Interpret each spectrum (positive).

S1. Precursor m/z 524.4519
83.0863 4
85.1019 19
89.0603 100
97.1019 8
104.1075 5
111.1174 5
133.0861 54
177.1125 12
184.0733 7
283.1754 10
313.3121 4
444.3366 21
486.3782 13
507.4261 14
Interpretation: [M+NH4]+ of C28H58O7; a weak lead is CCCCCCCCCCCCCCCCOCCOCCOCCOCCOCCOCCO or something close to it. Class: Organooxygen compounds. (p = 0.54). Retention 709 s.
Fragment ions: m/z 83.0863 C6H11+ | m/z 85.1019 C6H13+ | m/z 97.1019 C7H13+ | m/z 111.1174 C8H15+ | m/z 283.1754 C12H27O7+ | m/z 507.4261 C28H59O7+ (loss of NH3)
Chance of each structure for C28H58O7 [M+NH4]+: CCCCCCCCCCCCCCCCOCCOCCOCCOCCOCCOCCO, p=0.54 | none of these, p=0.46

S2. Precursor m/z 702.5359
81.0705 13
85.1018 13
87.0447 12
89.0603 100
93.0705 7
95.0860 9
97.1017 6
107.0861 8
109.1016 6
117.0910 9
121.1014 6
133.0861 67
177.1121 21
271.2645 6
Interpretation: C35H76NO12+; most likely C35H72O12 as [M+NH4]+. No structure assigned. (p = 0.76). Retention 660 s.
Fragment ions: m/z 81.0705 C6H9+ | m/z 85.1018 C6H13+ | m/z 87.0447 C4H7O2+ | m/z 89.0603 C4H9O2+ | m/z 93.0705 C7H9+ | m/z 95.0860 C7H11+ | m/z 97.1017 C7H13+ | m/z 107.0861 C8H11+ | m/z 109.1016 C8H13+ | m/z 117.0910 C6H13O2+ | m/z 121.1014 C9H13+ | m/z 133.0861 C6H13O3+ | m/z 177.1121 C8H17O4+ | m/z 271.2645 C17H35O2+
Chance of each structure for C35H72O12 [M+NH4]+: CCCCCCCCCCCCCOCCOCCOCCOCCOCCOCCOCCOCCOCCOCCOCCO, p=0.47 | CC(C)CCCCCCCCCCOCCOCCOCCOCCOCCOCCOCCOCCOCCOCCOCCO, p=0.04 | none of these, p=0.49

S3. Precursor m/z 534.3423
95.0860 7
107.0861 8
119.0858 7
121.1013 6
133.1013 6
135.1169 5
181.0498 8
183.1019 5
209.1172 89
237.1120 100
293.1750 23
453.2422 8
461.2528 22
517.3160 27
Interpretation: C30H48NO7+; most likely C30H44O7 as [M+NH4]+. No structure assigned. (p = 0.90). Retention 662 s.
Fragment ions: m/z 95.0860 C7H11+ | m/z 107.0861 C8H11+ | m/z 119.0858 C9H11+ | m/z 121.1013 C9H13+ | m/z 133.1013 C10H13+ | m/z 135.1169 C10H15+ | m/z 181.0498 C9H9O4+ | m/z 183.1019 C10H15O3+ | m/z 209.1172 C12H17O3+ | m/z 237.1120 C13H17O4+ | m/z 293.1750 C17H25O4+ | m/z 517.3160 C30H45O7+ (loss of NH3)

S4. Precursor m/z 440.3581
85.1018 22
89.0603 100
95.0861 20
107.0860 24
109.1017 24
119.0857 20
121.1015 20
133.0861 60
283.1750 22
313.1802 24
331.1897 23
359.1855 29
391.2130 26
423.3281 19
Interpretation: Tentative composition C22H50NO7+. (p = 0.57). Retention 621 s.
Fragment ions: m/z 85.1018 C6H13+ | m/z 89.0603 C4H9O2+ | m/z 95.0861 C7H11+ | m/z 107.0860 C8H11+ | m/z 109.1017 C8H13+ | m/z 119.0857 C9H11+ | m/z 121.1015 C9H13+ | m/z 133.0861 C6H13O3+ | m/z 283.1750 C12H27O7+ (loss of C10H23N)
Chance of each structure for C22H46O7 [M+NH4]+: CCCCCCCCCCOCCOCCOCCOCCOCCOCCO, p=0.29 | none of these, p=0.71

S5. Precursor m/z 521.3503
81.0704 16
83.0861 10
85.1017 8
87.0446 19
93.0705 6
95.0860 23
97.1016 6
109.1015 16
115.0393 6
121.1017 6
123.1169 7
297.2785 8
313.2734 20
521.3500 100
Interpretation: Low-mass fragments fit 123.1169 C9H15+, 121.1017 C9H13+, 115.0393 C5H7O3+, 109.1015 C8H13+, 97.1016 C7H13+, 95.0860 C7H11+, 93.0705 C7H9+, 87.0446 C4H7O2+, 85.1017 C6H13+, 83.0861 C6H11+, 81.0704 C6H9+. Formula: undetermined. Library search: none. Retention 630 s.

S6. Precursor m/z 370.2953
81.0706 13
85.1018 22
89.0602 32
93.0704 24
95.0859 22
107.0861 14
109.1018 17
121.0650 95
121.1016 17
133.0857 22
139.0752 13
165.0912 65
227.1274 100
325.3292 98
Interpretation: C21H40NO4+; most likely C21H36O4 as [M+NH4]+. No structure assigned. (p = 0.92). Retention 644 s.
Fragment ions: m/z 81.0706 C6H9+ | m/z 85.1018 C6H13+ | m/z 93.0704 C7H9+ | m/z 95.0859 C7H11+ | m/z 107.0861 C8H11+ | m/z 109.1018 C8H13+ | m/z 121.0650 C8H9O+ | m/z 121.1016 C9H13+ | m/z 139.0752 C8H11O2+ | m/z 165.0912 C10H13O2+

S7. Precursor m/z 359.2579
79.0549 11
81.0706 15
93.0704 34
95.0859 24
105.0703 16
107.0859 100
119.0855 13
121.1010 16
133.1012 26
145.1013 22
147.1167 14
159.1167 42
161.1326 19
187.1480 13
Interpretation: C23H35O3+; most likely C23H34O3 as [M+H]+. No structure assigned. (p = 0.87). Retention 655 s.
Fragment ions: m/z 79.0549 C6H7+ | m/z 81.0706 C6H9+ | m/z 93.0704 C7H9+ | m/z 95.0859 C7H11+ | m/z 105.0703 C8H9+ | m/z 107.0859 C8H11+ | m/z 119.0855 C9H11+ | m/z 121.1010 C9H13+ | m/z 133.1012 C10H13+ | m/z 145.1013 C11H13+ | m/z 147.1167 C11H15+ | m/z 159.1167 C12H15+ | m/z 161.1326 C12H17+ (loss of C11H18O3) | m/z 187.1480 C14H19+ (loss of C9H16O3)

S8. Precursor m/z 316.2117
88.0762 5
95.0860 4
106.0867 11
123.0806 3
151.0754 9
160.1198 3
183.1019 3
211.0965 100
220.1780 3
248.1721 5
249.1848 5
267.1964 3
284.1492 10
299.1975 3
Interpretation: C16H30NO5+; most likely C16H26O5 as [M+NH4]+. No structure assigned. Much of the strong signal is not assigned to this ion. Retention 621 s.

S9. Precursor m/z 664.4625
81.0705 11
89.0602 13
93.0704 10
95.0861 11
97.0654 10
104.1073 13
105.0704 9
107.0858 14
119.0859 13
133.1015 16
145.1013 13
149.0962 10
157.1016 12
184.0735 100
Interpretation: Low-mass fragments fit 157.1016 C12H13+, 149.0962 C10H13O+, 145.1013 C11H13+, 133.1015 C10H13+, 119.0859 C9H11+, 107.0858 C8H11+, 105.0704 C8H9+, 104.1073 C5H14NO+, 97.0654 C6H9O+, 95.0861 C7H11+, 93.0704 C7H9+, 89.0602 C4H9O2+, 81.0705 C6H9+. Formula: undetermined. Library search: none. Retention 622 s.

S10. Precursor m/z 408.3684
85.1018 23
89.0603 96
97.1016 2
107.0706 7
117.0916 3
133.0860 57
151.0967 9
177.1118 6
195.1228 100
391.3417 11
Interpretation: [M+NH4]+ of C22H46O5; a weak lead is 2-[2-[2-(2-tetradecoxyethoxy)ethoxy]ethoxy]ethanol, CCCCCCCCCCCCCCOCCOCCOCCOCCO or something close to it. Class: Organooxygen compounds. (p = 0.68). Retention 675 s.
Fragment ions: m/z 85.1018 C6H13+ | m/z 107.0706 C4H11O3+ | m/z 151.0967 C6H15O4+ | m/z 195.1228 C8H19O5+
Chance of each structure for C22H46O5 [M+NH4]+: 2-[2-[2-(2-tetradecoxyethoxy)ethoxy]ethoxy]ethanol, CCCCCCCCCCCCCCOCCOCCOCCOCCO, p=0.68 | none of these, p=0.32

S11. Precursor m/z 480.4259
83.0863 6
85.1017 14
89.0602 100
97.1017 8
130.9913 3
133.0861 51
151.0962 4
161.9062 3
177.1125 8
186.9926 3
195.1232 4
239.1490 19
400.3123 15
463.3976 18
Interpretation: [M+NH4]+ of C26H54O6; a weak lead is 2-[2-[2-[2-(2-hexadecoxyethoxy)ethoxy]ethoxy]ethoxy]ethanol, CCCCCCCCCCCCCCCCOCCOCCOCCOCCOCCO or something close to it. Class: Organooxygen compounds. (p = 0.68). Retention 709 s.
Fragment ions: m/z 83.0863 C6H11+ | m/z 85.1017 C6H13+ | m/z 97.1017 C7H13+ | m/z 239.1490 C10H23O6+
Chance of each structure for C26H54O6 [M+NH4]+: 2-[2-[2-[2-(2-hexadecoxyethoxy)ethoxy]ethoxy]ethoxy]ethanol, CCCCCCCCCCCCCCCCOCCOCCOCCOCCOCCO, p=0.68 | none of these, p=0.32

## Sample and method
Source given for the study: environmental samples
Instrument: Q Exactive
Preparation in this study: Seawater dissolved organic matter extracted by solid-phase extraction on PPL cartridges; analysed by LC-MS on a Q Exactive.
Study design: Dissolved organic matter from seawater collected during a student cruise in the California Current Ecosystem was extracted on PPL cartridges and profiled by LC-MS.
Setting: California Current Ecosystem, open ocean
Extract: solid-phase extraction, PPL cartridge
Material: seawater dissolved organic matter
Title: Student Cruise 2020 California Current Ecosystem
